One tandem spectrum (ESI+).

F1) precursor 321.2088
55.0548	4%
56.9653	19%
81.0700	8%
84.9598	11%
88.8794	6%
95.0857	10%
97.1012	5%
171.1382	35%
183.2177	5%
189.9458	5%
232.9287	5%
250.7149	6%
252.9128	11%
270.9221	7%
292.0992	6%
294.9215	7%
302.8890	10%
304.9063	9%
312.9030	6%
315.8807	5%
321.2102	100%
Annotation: By mass alone: 171.1382 C10H19O2+, 97.1012 C7H13+, 95.0857 C7H11+, 81.0700 C6H9+, 55.0548 C4H7+. No confident formula. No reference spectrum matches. tR 0.7 min.

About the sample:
Mass spectrometer: Q Exactive
Study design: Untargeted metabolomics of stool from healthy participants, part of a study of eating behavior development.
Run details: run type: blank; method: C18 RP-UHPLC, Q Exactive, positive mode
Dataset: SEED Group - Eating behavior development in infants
